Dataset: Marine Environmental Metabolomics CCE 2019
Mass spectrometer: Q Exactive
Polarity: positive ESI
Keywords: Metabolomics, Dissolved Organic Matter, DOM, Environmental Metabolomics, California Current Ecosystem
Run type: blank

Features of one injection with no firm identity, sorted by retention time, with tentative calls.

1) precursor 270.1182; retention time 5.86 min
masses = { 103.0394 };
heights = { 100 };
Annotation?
Ion formula probably C9H20NO8+.
Possible structures for C9H16O8 [M+NH4]+ (probability): acetyloxymethoxymethoxymethoxymethoxymethyl acetate, CC(=O)OCOCOCOCOCOC(C)=O, p=42%; something else, p=58%
Annotated peaks: 103.0394 = C4H7O3+

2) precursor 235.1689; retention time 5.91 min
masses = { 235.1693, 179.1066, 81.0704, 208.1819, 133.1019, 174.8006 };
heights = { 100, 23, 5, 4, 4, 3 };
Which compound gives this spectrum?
Ion C15H23O2+, likely [M+H]+ of C15H22O2; structure open.
Annotated peaks: 235.1693 = precursor; 179.1066 = C11H15O2+ (loss of C4H8); 133.1019 = C10H13+; 81.0704 = C6H9+

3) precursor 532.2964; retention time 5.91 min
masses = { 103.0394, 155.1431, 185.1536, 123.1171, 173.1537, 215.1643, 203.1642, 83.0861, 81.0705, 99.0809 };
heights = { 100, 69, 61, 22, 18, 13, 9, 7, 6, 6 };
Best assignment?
Formula candidates: C22H46NO13+, score 0.54. If right, neutral C22H42O13, [M+NH4]+. If C22H46NO13+: fragment formulas: 215.1643 C12H23O3+, 203.1642 C11H23O3+, 185.1536 C11H21O2+, 173.1537 C10H21O2+, 155.1431 C10H19O+, 123.1171 C9H15+, 103.0394 C4H7O3+, 99.0809 C6H11O+, 83.0861 C6H11+, 81.0705 C6H9+. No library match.

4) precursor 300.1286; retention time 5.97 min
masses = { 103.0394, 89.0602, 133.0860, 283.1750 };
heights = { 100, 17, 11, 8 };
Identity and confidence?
Formula candidates: C10H22NO9+, score 0.85. If C10H22NO9+: assigned ions: 133.0860 C6H13O3+, 103.0394 C4H7O3+, 89.0602 C4H9O2+. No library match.

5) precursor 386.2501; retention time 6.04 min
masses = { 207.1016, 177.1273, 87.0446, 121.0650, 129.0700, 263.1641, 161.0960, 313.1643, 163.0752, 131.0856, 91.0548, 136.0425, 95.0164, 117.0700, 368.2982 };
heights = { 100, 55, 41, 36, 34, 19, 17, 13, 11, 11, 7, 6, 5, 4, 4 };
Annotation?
Low-mass fragments fit 131.0856 C10H11+, 129.0700 C10H9+, 121.0650 C8H9O+, 91.0548 C7H7+, 87.0446 C4H7O2+. Formula: undetermined. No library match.

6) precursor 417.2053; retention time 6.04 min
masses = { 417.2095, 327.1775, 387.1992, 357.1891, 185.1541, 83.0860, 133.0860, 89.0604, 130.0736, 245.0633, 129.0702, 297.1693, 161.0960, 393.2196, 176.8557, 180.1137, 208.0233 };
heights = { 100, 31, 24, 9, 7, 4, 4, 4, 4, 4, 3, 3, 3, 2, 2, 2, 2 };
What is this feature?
Low-mass fragments fit 133.0860 C6H13O3+, 129.0702 C10H9+, 89.0604 C4H9O2+, 83.0860 C6H11+. Formula: undetermined. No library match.

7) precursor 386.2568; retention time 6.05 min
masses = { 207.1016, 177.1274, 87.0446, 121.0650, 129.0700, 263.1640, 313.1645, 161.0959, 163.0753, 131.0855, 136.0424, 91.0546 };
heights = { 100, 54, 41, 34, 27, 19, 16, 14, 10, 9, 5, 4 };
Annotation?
Low-mass fragments fit 131.0855 C10H11+, 129.0700 C10H9+, 121.0650 C8H9O+, 87.0446 C4H7O2+. Formula: undetermined. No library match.

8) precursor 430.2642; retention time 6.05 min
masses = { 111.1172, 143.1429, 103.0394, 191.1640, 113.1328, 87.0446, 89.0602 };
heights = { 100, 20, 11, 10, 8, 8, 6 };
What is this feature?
Ion formula probably C18H40NO10+. Another ion of the same compound would help confirm this.
Annotated peaks: 191.1640 = C10H23O3+; 143.1429 = C9H19O+; 113.1328 = C8H17+; 111.1172 = C8H15+; 103.0394 = C4H7O3+; 89.0602 = C4H9O2+; 87.0446 = C4H7O2+

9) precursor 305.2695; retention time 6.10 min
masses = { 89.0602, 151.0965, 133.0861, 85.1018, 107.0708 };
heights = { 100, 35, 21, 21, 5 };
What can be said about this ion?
Likely 2-[2-(2-undecoxyethoxy)ethoxy]ethanol, CCCCCCCCCCCOCCOCCOCCO or a close isomer (C17H36O4, [M+H]+). Likely class: Organooxygen compounds.
Possible structures for C17H36O4 [M+H]+ (probability): 2-[2-(2-undecoxyethoxy)ethoxy]ethanol, CCCCCCCCCCCOCCOCCOCCO, p=71%; 2-[2-[2-(8-methyldecoxy)ethoxy]ethoxy]ethanol, CCC(C)CCCCCCCOCCOCCOCCO, p=3%; something else, p=26%
Annotated peaks: 151.0965 = C6H15O4+; 107.0708 = C4H11O3+; 85.1018 = C6H13+

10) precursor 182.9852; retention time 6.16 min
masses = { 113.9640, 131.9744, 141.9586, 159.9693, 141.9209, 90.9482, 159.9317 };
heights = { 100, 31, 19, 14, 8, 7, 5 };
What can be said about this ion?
Reads as inorganic or metal-containing ion.

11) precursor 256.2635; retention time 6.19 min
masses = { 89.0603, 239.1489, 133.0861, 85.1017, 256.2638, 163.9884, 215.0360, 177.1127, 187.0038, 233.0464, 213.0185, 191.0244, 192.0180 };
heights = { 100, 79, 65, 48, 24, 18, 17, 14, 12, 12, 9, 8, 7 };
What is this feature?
Ion formula probably C16H34NO+. This spectrum alone may not be enough to confirm it. Some main peaks are unassigned, so the spectrum may be mixed.

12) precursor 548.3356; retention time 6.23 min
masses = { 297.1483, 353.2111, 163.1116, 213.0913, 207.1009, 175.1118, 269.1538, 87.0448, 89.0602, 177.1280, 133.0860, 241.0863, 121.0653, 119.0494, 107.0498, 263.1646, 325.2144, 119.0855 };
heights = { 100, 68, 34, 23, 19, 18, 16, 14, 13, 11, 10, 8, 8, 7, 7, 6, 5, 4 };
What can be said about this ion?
Low-mass fragments fit 133.0860 C6H13O3+, 121.0653 C8H9O+, 107.0498 C7H7O+, 89.0602 C4H9O2+, 87.0448 C4H7O2+. Formula candidates: C27H51NO8P+, score 0.46. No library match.

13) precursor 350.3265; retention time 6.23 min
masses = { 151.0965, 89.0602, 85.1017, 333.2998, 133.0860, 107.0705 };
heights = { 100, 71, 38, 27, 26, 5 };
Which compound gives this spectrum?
Tentatively 2-[2-(2-tridecoxyethoxy)ethoxy]ethanol, CCCCCCCCCCCCCOCCOCCOCCO or a related isomer (C19H40O4, [M+NH4]+). Likely class: Organooxygen compounds.
Possible structures for C19H40O4 [M+NH4]+ (probability): 2-[2-(2-tridecoxyethoxy)ethoxy]ethanol, CCCCCCCCCCCCCOCCOCCOCCO, p=57%; something else, p=43%
Annotated peaks: 333.2998 = C19H41O4+ (loss of NH3); 151.0965 = C6H15O4+; 107.0705 = C4H11O3+; 85.1017 = C6H13+

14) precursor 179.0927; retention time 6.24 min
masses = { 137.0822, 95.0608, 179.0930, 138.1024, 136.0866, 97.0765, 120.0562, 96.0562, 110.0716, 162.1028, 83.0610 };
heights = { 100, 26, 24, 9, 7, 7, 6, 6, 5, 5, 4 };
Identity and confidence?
Ion C8H11N4O+, likely [M+H]+ of C8H10N4O; structure open.
Possible structures for C8H10N4O [M+H]+ (probability): CC(=O)Nc1c(C#N)c(C)nn1C (in silico), p=11%; something else, p=89%
Annotated peaks: 179.0930 = precursor; 137.0822 = C6H9N4+ (loss of C2H2O); 136.0866 = C7H10N3+ (loss of HNCO); 120.0562 = C6H6N3+ (loss of C2H5NO); 110.0716 = C5H8N3+ (loss of C3H3NO); 97.0765 = C5H9N2+ (loss of C3H2N2O); 96.0562 = C4H6N3+ (loss of C4H5NO); 95.0608 = C5H7N2+ (loss of C3H4N2O); 83.0610 = C4H7N2+ (loss of C4H4N2O)

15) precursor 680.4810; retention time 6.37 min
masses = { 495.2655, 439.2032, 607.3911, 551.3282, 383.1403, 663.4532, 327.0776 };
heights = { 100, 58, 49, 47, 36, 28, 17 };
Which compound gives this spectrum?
[M+NH4]+ of C42H63O4P, probably Tris(2,4-di-tert-butylphenyl)phosphate, CC(C)(C)c1ccc(OP(=O)(Oc2ccc(C(C)(C)C)cc2C(C)(C)C)Oc2ccc(C(C)(C)C)cc2C(C)(C)C)c(C(C)(C)C)c1. Likely class: Organic phosphoric acids and derivatives.
Possible structures for C42H63O4P [M+NH4]+ (probability): Tris(2,4-di-tert-butylphenyl)phosphate, CC(C)(C)c1ccc(OP(=O)(Oc2ccc(C(C)(C)C)cc2C(C)(C)C)Oc2ccc(C(C)(C)C)cc2C(C)(C)C)c(C(C)(C)C)c1, p=84%; something else, p=16%
Annotated peaks: 663.4532 = C42H64O4P+ (loss of NH3); 607.3911 = C38H56O4P+ (loss of C4H11N); 551.3282 = C34H48O4P+; 495.2655 = C30H40O4P+; 439.2032 = C26H32O4P+

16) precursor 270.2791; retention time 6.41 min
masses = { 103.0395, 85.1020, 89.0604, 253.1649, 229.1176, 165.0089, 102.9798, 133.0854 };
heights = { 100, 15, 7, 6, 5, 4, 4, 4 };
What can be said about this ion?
Ion formula probably C17H36NO+. This spectrum alone may not be enough to confirm it. Some main peaks are unassigned, so the spectrum may be mixed.

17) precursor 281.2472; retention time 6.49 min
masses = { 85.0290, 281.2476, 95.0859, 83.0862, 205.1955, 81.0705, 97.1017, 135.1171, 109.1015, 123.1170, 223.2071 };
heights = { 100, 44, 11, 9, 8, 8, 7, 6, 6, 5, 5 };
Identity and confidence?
Ion C18H33O2+, likely [M+H]+ of C18H32O2; structure open.
Possible structures for C18H32O2 [M+H]+ (probability): CCCCCCCCCCCCC1CC(=O)C=C(C)O1 (in silico), p=14%; 5,5-dihexylcyclohexane-1,3-dione, CCCCCCC1(CCCCCC)CC(=O)CC(=O)C1, p=4%; something else, p=82%
Annotated peaks: 281.2476 = precursor; 223.2071 = C15H27O+ (loss of C3H6O); 205.1955 = C15H25+ (loss of C3H8O2); 135.1171 = C10H15+; 123.1170 = C9H15+; 109.1015 = C8H13+; 97.1017 = C7H13+; 95.0859 = C7H11+; 85.0290 = C4H5O2+; 83.0862 = C6H11+; 81.0705 = C6H9+

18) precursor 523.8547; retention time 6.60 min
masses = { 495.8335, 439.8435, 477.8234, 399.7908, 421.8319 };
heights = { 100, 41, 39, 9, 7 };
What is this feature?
Reads as inorganic or metal-containing ion.

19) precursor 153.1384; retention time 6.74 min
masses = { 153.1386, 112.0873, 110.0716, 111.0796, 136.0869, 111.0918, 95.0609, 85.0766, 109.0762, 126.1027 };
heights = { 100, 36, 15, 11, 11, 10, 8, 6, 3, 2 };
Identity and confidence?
Ion formula probably C9H17N2+. This spectrum alone may not be enough to confirm it.

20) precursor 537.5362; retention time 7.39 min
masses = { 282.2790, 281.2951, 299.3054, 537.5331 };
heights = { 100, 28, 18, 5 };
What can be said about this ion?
Likely N-[2-(hexadecanoylamino)ethyl]hexadecanamide, CCCCCCCCCCCCCCCC(=O)NCCNC(=O)CCCCCCCCCCCCCCC or a close isomer (C34H68N2O2, [M+H]+). Likely class: Fatty Acyls.
Possible structures for C34H68N2O2 [M+H]+ (probability): N-[2-(hexadecanoylamino)ethyl]hexadecanamide, CCCCCCCCCCCCCCCC(=O)NCCNC(=O)CCCCCCCCCCCCCCC, p=73%; 2-hexyl-N-[2-(2-hexyldecanoylamino)ethyl]decanamide, CCCCCCCCC(CCCCCC)C(=O)NCCNC(=O)C(CCCCCC)CCCCCCCC, p=4%; something else, p=23%
Annotated peaks: 537.5331 = precursor; 299.3054 = C18H39N2O+; 282.2790 = C18H36NO+; 281.2951 = C18H37N2+

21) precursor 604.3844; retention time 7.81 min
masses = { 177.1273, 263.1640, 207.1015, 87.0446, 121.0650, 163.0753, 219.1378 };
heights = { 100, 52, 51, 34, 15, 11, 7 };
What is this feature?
[M+NH4]+ of C34H50O8, probably Cc1cc(CCC(=O)OCCOCCOCCOC(=O)CCc2cc(C)c(O)c(C(C)(C)C)c2)cc(C(C)(C)C)c1O. Likely class: Benzene and substituted derivatives.
Possible structures for C34H50O8 [M+NH4]+ (probability): Cc1cc(CCC(=O)OCCOCCOCCOC(=O)CCc2cc(C)c(O)c(C(C)(C)C)c2)cc(C(C)(C)C)c1O, p=85%; something else, p=15%
Annotated peaks: 263.1640 = C16H23O3+ (piece *CCOC(=O)CCc1cc(C)c(O)c(C(C)(C)C)c1); 219.1378 = C14H19O2+ (piece *C(=O)CCc1cc(C)c(O)c(C(C)(C)C)c1); 207.1015 = C12H15O3+; 177.1273 = C12H17O+ (piece *Cc1cc(C)c(O)c(C(C)(C)C)c1); 163.0753 = C10H11O2+; 121.0650 = C8H9O+; 87.0446 = C4H7O2+

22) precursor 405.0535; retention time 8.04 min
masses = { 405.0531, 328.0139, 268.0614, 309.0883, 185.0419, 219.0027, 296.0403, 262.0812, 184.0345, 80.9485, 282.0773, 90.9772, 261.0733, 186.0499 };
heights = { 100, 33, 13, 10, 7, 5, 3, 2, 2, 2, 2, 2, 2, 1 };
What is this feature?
Formula candidates: C13H17N4O7S2+, score 0.39. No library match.

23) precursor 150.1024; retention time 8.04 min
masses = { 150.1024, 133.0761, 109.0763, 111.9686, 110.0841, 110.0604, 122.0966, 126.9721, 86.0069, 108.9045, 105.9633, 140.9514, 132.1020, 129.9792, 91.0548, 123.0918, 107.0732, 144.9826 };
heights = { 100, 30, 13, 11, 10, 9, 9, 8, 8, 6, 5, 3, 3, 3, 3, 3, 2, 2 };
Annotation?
The ion is C8H12N3+.

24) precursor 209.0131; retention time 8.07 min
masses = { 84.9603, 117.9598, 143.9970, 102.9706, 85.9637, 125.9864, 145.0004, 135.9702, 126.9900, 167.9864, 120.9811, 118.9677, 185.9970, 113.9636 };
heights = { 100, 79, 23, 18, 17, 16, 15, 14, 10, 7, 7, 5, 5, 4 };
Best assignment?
Reads as inorganic or metal-containing ion.

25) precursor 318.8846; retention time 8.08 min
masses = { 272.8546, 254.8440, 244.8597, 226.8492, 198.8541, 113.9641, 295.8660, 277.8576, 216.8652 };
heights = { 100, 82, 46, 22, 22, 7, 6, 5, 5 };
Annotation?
Reads as inorganic or metal-containing ion.
